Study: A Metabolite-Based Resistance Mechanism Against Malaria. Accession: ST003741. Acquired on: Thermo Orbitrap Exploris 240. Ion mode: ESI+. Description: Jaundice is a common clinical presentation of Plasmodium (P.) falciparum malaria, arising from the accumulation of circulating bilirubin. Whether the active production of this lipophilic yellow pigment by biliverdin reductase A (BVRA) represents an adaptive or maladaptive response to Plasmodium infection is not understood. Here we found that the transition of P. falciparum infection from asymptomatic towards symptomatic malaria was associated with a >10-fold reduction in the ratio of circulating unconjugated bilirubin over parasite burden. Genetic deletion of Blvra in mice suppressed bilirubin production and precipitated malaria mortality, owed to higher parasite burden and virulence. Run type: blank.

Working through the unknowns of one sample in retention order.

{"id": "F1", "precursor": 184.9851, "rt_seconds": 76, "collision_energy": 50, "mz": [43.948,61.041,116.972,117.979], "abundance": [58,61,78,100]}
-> Likely inorganic or metal-containing ion.

{"id": "F2", "precursor": 287.1537, "rt_seconds": 76, "collision_energy": 50, "mz": [81.070,97.005,177.068,180.081], "abundance": [23,25,69,100], "ann": ["C6H9+","","","C13H10N+"]}
-> Tentative composition C20H19N2+. A better scan would help confirm this. The spectrum may be mixed.

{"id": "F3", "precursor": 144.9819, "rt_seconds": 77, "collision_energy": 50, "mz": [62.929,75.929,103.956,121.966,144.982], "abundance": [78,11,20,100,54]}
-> Likely inorganic or metal-containing ion.

{"id": "F4", "precursor": 102.1274, "charge_state": "1+", "rt_seconds": 77, "collision_energy": 50, "mz": [58.065,74.096,95.029,102.128], "abundance": [8,12,6,100], "ann": ["C3H8N+ (C3H8 lost)","C4H12N+ (C2H4 lost)","","C6H16N+ (precursor)"]}
-> Likely formula C6H15N ([M+H]+, ion C6H16N+).
Possible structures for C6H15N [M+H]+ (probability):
30% Triethylamine, CCN(CC)CC
10% hexylamine, CCCCCCN
60% something else

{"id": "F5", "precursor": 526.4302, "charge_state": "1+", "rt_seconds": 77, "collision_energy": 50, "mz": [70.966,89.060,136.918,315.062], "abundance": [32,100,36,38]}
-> Tentative composition C27H60NO8+. A better scan would help confirm this. Some main peaks are unassigned, so the spectrum may be mixed.

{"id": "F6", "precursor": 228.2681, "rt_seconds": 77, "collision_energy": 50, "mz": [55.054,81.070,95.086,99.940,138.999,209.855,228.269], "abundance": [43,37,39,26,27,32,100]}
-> Tentative composition C15H34N+. The spectrum may be mixed.

{"id": "F7", "precursor": 132.1016, "rt_seconds": 78, "collision_energy": 50, "mz": [57.034,57.939,86.096,120.859,122.992], "abundance": [15,15,100,12,14], "ann": ["C3H5O+ (C3H9NO lost)","","C5H12N+ (CH2O2 lost)","",""]}
-> Likely formula C6H13NO2 ([M+H]+, ion C6H14NO2+).
Possible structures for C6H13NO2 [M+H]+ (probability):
26% Isoleucine, CCC(C)C(N)C(=O)O
4% Leucine, CC(C)CC(N)C(=O)O
70% something else

{"id": "F8", "precursor": 287.0802, "rt_seconds": 78, "collision_energy": 50, "mz": [55.077,97.005,99.081,111.020,177.068,180.081], "abundance": [23,34,21,23,82,100], "ann": ["","CH6O3P+","C6H11O+","C2H8O3P+","C7H14O3P+",""]}
-> Tentative composition C9H21O6P2+.
Possible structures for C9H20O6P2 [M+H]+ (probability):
37% CCC1(COP(C)(=O)OC)COP(C)(=O)OC1
63% something else

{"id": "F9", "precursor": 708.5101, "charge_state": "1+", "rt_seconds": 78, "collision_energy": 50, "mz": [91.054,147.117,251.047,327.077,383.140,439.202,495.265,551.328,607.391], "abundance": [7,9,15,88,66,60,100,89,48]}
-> Candidate ion formulas, none certain: C44H71NO4P+ (100% of fragment height).

{"id": "F10", "precursor": 273.1381, "charge_state": "1+", "rt_seconds": 79, "collision_energy": 50, "mz": [73.950,103.101,106.065,167.073,180.081,242.302,247.178,273.139], "abundance": [23,27,25,62,100,26,24,35], "ann": ["","","C7H8N+","C12H9N+•","C13H10N+ (C6H7N lost)","","","C19H17N2+ (precursor)"]}
-> Likely formula C19H16N2 ([M+H]+, ion C19H17N2+).
Possible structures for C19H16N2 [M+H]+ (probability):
30% 9-(2-pyridin-2-ylethyl)carbazole, c1ccc(CCn2c3ccccc3c3ccccc32)nc1
18% 9-(2-pyridin-4-ylethyl)carbazole, c1ccc2c(c1)c1ccccc1n2CCc1ccncc1
5% 3-(carbazol-9-ylmethyl)aniline, Nc1cccc(Cn2c3ccccc3c3ccccc32)c1
47% something else

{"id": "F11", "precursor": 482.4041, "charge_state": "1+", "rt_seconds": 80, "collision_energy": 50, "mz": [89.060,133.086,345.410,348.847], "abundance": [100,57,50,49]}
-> Likely formula C25H52O7 ([M+NH4]+, ion C25H56NO7+). A better scan would help confirm this.
Possible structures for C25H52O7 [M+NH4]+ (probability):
23% CCCCCCCCCCCCCOCCOCCOCCOCCOCCOCCO
4% CC(C)CCCCCCCCCCOCCOCCOCCOCCOCCOCCO
73% something else

{"id": "F12", "precursor": 114.0911, "rt_seconds": 80, "collision_energy": 50, "mz": [44.049,66.061,114.091], "abundance": [100,13,72], "ann": ["C2H6N+ (C4H6O lost)","","C6H12NO+ (precursor)"]}
-> Likely formula C6H11NO ([M+H]+, ion C6H12NO+). A better scan would help confirm this. The spectrum may be mixed.

{"id": "F13", "precursor": 239.1484, "charge_state": "1+", "rt_seconds": 80, "collision_energy": 50, "mz": [80.945,89.060,133.086,140.096,162.950,206.974], "abundance": [9,100,20,9,9,11], "ann": ["","C4H9O2+","C6H13O3+","","",""]}
-> [M+H]+ of C10H22O6, probably pentaethylene glycol, OCCOCCOCCOCCOCCO.
Possible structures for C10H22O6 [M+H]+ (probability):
88% pentaethylene glycol, OCCOCCOCCOCCOCCO
12% something else

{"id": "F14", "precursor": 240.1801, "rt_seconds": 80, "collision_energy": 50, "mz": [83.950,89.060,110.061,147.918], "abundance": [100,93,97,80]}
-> Tentative composition C10H26NO5+. A better scan would help confirm this.

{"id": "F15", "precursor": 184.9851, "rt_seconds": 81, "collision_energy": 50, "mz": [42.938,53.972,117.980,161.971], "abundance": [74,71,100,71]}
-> Likely inorganic or metal-containing ion.

{"id": "F16", "precursor": 114.0659, "rt_seconds": 81, "collision_energy": 50, "mz": [44.049,72.081,73.967,86.893,114.066], "abundance": [89,15,12,11,100], "ann": ["C2H6N+ (C2H2N2O lost)","","","","C4H8N3O+ (precursor)"]}
-> Tentative composition C4H8N3O+.
Possible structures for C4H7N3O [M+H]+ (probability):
26% Creatinine, CN1CC(=O)NC1=N
74% something else

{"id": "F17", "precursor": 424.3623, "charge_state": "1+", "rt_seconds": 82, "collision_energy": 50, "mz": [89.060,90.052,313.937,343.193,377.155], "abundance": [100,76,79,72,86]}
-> Tentative composition C22H50NO6+. A better scan would help confirm this. Some main peaks are unassigned, so the spectrum may be mixed.

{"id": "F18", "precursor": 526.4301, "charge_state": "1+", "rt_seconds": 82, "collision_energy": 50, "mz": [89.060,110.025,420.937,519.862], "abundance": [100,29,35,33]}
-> Tentative composition C27H60NO8+. A better scan would help confirm this.

{"id": "F19", "precursor": 287.0804, "rt_seconds": 83, "collision_energy": 50, "mz": [71.049,81.070,97.005,99.080,111.021,177.067,180.081,181.089], "abundance": [17,30,34,21,12,100,60,16], "ann": ["C4H7O+","C6H9+","CH6O3P+","C6H11O+","C2H8O3P+","C7H14O3P+","",""]}
-> Likely formula C9H20O6P2 ([M+H]+, ion C9H21O6P2+).
Possible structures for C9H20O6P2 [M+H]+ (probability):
38% CCC1(COP(C)(=O)OC)COP(C)(=O)OC1
62% something else

{"id": "F20", "precursor": 273.1381, "charge_state": "1+", "rt_seconds": 84, "collision_energy": 50, "mz": [167.073,180.080,247.184,273.138], "abundance": [64,100,21,49], "ann": ["C12H9N+•","C13H10N+ (C6H7N lost)","","C19H17N2+ (precursor)"]}
-> Tentative composition C19H17N2+.
Possible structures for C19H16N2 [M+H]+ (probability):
18% N,N'-diphenylbenzenecarboximidamide, c1ccc(N=C(Nc2ccccc2)c2ccccc2)cc1
7% N-(benzhydrylideneamino)aniline, c1ccc(NN=C(c2ccccc2)c2ccccc2)cc1
75% something else

{"id": "F21", "precursor": 360.3617, "charge_state": "1+", "rt_seconds": 85, "collision_energy": 50, "mz": [58.065,91.054,178.836,268.300,269.777,294.795,360.363], "abundance": [37,100,19,34,19,20,90], "ann": ["C3H8N+","C7H7+","","C18H38N+ (C7H8 lost)","","","C25H46N+ (precursor)"]}
-> Tentatively Cetalkonium, CCCCCCCCCCCCCCCC[N+](C)(C)Cc1ccccc1 or a related isomer (C25H46N, [M]+).
Possible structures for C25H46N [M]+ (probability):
55% Cetalkonium, CCCCCCCCCCCCCCCC[N+](C)(C)Cc1ccccc1
45% something else

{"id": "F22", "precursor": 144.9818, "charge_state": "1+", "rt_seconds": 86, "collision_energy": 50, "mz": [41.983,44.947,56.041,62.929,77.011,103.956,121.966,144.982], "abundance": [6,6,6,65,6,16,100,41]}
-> Likely inorganic or metal-containing ion. A better scan would help confirm this.

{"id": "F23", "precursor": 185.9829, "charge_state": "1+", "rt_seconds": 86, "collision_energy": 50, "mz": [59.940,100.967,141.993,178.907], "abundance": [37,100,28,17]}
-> Likely inorganic or metal-containing ion. A better scan would help confirm this.

{"id": "F24", "precursor": 114.0659, "charge_state": "1+", "rt_seconds": 86, "collision_energy": 50, "mz": [44.049,86.870,114.066], "abundance": [69,13,100], "ann": ["C2H6N+ (C2H2N2O lost)","","C4H8N3O+ (precursor)"]}
-> Likely formula C4H7N3O ([M+H]+, ion C4H8N3O+). A better scan would help confirm this.
Possible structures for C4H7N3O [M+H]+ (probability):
33% Creatinine, CN1CC(=O)NC1=N
67% something else

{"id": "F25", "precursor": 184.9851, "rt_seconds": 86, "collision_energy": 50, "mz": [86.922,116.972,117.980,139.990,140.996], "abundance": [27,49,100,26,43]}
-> Likely inorganic or metal-containing ion.

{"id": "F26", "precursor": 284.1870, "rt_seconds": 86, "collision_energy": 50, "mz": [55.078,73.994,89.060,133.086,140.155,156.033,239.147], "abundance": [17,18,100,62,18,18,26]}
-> Not annotated. The spectrum may be mixed.

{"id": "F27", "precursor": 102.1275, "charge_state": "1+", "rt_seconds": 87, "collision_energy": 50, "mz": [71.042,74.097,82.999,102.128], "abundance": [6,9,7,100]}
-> Likely formula C6H15N ([M+H]+, ion C6H16N+).

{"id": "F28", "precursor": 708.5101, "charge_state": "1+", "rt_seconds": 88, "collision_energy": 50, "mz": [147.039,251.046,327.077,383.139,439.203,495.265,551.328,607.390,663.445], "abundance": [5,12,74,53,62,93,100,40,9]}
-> Candidate ion formulas, none certain: C44H71NO4P+ (91% of fragment height).

{"id": "F29", "precursor": 287.0803, "rt_seconds": 88, "collision_energy": 50, "mz": [81.070,97.005,99.080,177.067,180.081,181.087], "abundance": [27,33,21,100,75,11], "ann": ["C6H9+","CH6O3P+","C6H11O+","C7H14O3P+","",""]}
-> Likely formula C9H20O6P2 ([M+H]+, ion C9H21O6P2+).
Possible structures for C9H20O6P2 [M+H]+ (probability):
38% CCC1(COP(C)(=O)OC)COP(C)(=O)OC1
62% something else
